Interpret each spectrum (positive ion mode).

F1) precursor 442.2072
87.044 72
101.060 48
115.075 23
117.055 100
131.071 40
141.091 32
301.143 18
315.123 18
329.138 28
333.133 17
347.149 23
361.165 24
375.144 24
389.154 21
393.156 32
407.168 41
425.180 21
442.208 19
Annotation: By mass alone: 141.091 C8H13O2+, 131.071 C6H11O3+, 117.055 C5H9O3+, 115.075 C6H11O2+, 101.060 C5H9O2+, 87.044 C4H7O2+. No formula scored well. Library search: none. Retention 393 s.

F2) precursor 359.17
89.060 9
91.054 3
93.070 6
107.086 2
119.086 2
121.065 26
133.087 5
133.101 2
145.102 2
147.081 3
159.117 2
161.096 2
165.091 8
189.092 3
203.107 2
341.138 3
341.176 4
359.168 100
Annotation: By mass alone: 165.091 C10H13O2+, 159.117 C12H15+, 145.102 C11H13+, 133.101 C10H13+, 133.087 C6H13O3+, 121.065 C8H9O+, 119.086 C9H11+, 107.086 C8H11+, 93.070 C7H9+, 91.054 C7H7+, 89.060 C4H9O2+. No formula scored well. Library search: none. Retention 394 s.

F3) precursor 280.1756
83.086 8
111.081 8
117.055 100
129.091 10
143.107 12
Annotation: By mass alone: 143.107 C8H15O2+, 129.091 C7H13O2+, 117.055 C5H9O3+, 83.086 C6H11+. No formula scored well. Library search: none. Retention 394 s.

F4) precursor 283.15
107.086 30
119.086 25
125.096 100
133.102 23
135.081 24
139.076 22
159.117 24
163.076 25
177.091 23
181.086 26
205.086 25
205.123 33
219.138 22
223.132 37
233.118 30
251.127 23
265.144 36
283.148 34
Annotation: By mass alone: 159.117 C12H15+, 133.102 C10H13+, 125.096 C8H13O+, 119.086 C9H11+, 107.086 C8H11+. No formula scored well. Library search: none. Retention 395 s.

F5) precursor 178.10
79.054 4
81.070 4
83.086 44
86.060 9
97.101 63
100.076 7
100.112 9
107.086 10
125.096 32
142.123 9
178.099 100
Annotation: By mass alone: 142.123 C8H16NO+, 125.096 C8H13O+, 107.086 C8H11+, 100.112 C6H14N+, 100.076 C5H10NO+, 97.101 C7H13+, 86.060 C4H8NO+, 83.086 C6H11+. No formula scored well. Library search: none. Retention 395 s.

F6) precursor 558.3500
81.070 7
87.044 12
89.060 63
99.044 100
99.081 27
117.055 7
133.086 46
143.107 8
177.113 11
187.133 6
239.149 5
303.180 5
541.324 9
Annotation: By mass alone: 143.107 C8H15O2+, 133.086 C6H13O3+, 117.055 C5H9O3+, 99.081 C6H11O+, 99.044 C5H7O2+, 89.060 C4H9O2+, 87.044 C4H7O2+, 81.070 C6H9+. No formula scored well. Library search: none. Retention 395 s.

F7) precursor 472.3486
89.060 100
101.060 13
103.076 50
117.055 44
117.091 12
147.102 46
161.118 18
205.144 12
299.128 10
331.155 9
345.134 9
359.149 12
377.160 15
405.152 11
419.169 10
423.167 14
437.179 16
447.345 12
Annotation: By mass alone: 161.118 C8H17O3+, 147.102 C7H15O3+, 117.091 C6H13O2+, 117.055 C5H9O3+, 103.076 C5H11O2+, 101.060 C5H9O2+, 89.060 C4H9O2+. No formula scored well. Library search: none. Retention 396 s.

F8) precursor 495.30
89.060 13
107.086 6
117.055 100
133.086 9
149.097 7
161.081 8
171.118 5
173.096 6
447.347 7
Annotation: By mass alone: 161.081 C7H13O4+, 133.086 C6H13O3+, 117.055 C5H9O3+, 107.086 C8H11+, 89.060 C4H9O2+. No formula scored well. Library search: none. Retention 397 s.

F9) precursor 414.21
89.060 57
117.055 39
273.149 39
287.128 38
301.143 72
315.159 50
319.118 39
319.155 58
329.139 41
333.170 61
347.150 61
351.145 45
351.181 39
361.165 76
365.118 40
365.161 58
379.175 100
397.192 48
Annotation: By mass alone: 117.055 C5H9O3+, 89.060 C4H9O2+. No formula scored well. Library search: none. Retention 397 s.

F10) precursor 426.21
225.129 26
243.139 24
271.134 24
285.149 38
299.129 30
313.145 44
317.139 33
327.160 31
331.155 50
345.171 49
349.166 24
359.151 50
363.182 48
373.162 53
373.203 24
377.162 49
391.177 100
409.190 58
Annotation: No formula scored well. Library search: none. Retention 398 s.

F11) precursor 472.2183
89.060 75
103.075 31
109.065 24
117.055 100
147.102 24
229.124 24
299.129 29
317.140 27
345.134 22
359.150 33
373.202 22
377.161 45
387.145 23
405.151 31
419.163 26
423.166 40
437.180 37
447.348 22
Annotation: By mass alone: 117.055 C5H9O3+, 109.065 C7H9O+, 103.075 C5H11O2+, 89.060 C4H9O2+. No formula scored well. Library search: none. Retention 399 s.

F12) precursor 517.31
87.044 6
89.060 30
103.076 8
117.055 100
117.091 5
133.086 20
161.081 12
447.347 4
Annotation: By mass alone: 161.081 C7H13O4+, 133.086 C6H13O3+, 117.055 C5H9O3+, 103.076 C5H11O2+, 89.060 C4H9O2+, 87.044 C4H7O2+. No formula scored well. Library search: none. Retention 400 s.

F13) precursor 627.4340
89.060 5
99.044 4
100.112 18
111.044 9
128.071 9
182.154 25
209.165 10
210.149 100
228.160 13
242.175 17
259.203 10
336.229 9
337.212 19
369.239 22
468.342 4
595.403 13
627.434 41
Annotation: By mass alone: 128.071 C6H10NO2+, 111.044 C6H7O2+, 100.112 C6H14N+, 89.060 C4H9O2+. No formula scored well. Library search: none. Retention 400 s.

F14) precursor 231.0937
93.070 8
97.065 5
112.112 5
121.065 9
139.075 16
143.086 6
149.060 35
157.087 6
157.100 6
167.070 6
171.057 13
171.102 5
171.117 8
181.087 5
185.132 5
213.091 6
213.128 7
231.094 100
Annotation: By mass alone: 171.117 C13H15+, 171.102 C9H15O3+, 143.086 C11H11+, 93.070 C7H9+. No formula scored well. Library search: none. Retention 400 s.

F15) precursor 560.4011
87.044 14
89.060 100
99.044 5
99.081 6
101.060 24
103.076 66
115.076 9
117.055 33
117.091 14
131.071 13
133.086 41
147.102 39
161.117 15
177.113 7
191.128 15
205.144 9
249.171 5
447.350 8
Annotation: By mass alone: 161.117 C8H17O3+, 147.102 C7H15O3+, 133.086 C6H13O3+, 131.071 C6H11O3+, 117.091 C6H13O2+, 117.055 C5H9O3+, 115.076 C6H11O2+, 103.076 C5H11O2+, 101.060 C5H9O2+, 99.081 C6H11O+, 99.044 C5H7O2+, 89.060 C4H9O2+, 87.044 C4H7O2+. No formula scored well. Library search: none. Retention 401 s.

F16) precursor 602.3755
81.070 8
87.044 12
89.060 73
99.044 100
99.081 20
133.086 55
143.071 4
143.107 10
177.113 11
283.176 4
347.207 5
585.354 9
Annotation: By mass alone: 143.107 C8H15O2+, 133.086 C6H13O3+, 99.081 C6H11O+, 99.044 C5H7O2+, 89.060 C4H9O2+, 87.044 C4H7O2+, 81.070 C6H9+. No formula scored well. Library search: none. Retention 402 s.

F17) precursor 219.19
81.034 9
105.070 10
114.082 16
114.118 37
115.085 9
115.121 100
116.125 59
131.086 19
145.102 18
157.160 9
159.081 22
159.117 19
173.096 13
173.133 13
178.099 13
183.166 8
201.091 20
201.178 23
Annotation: No formula scored well. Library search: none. Retention 402 s.

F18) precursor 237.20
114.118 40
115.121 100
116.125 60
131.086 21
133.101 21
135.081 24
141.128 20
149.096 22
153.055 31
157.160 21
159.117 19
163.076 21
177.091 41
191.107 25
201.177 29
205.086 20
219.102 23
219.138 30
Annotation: No formula scored well. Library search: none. Retention 402 s.

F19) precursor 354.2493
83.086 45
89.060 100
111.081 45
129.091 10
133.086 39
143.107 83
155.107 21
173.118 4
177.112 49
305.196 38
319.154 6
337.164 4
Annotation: By mass alone: 143.107 C8H15O2+, 133.086 C6H13O3+, 129.091 C7H13O2+, 111.081 C7H11O+, 89.060 C4H9O2+, 83.086 C6H11+. No formula scored well. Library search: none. Retention 403 s.

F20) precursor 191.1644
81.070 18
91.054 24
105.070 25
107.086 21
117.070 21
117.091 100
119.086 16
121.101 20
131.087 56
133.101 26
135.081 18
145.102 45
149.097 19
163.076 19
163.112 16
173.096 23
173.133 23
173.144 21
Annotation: By mass alone: 117.091 C6H13O2+. No formula scored well. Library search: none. Retention 404 s.

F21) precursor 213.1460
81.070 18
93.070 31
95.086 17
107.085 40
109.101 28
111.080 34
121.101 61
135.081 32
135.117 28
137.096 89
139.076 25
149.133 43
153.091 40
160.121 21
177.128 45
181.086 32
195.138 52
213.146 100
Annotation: By mass alone: 153.091 C9H13O2+, 137.096 C9H13O+. No formula scored well. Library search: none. Retention 405 s.

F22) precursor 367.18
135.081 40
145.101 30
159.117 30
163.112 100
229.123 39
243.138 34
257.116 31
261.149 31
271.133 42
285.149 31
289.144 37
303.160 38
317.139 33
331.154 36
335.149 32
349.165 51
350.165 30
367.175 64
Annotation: By mass alone: 163.112 C11H15O+, 159.117 C12H15+, 145.101 C11H13+, 135.081 C9H11O+. No formula scored well. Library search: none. Retention 406 s.

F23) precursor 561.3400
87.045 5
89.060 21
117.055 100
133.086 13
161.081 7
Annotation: By mass alone: 161.081 C7H13O4+, 133.086 C6H13O3+, 117.055 C5H9O3+, 89.060 C4H9O2+, 87.045 C4H7O2+. No formula scored well. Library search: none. Retention 407 s.

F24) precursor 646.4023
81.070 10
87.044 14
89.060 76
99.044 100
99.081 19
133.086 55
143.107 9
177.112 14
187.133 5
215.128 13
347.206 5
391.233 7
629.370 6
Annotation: By mass alone: 143.107 C8H15O2+, 133.086 C6H13O3+, 99.081 C6H11O+, 99.044 C5H7O2+, 89.060 C4H9O2+, 87.044 C4H7O2+, 81.070 C6H9+. No formula scored well. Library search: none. Retention 407 s.

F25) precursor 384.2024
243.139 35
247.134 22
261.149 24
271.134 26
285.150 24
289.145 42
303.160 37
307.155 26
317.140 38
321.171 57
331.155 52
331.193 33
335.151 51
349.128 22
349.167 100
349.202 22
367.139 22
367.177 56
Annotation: No formula scored well. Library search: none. Retention 408 s.

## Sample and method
Source given for the study: environmental samples
MS platform: Q Exactive
Setting: coral reef, Moorea
Extract: solid-phase extraction (PPL)
Material: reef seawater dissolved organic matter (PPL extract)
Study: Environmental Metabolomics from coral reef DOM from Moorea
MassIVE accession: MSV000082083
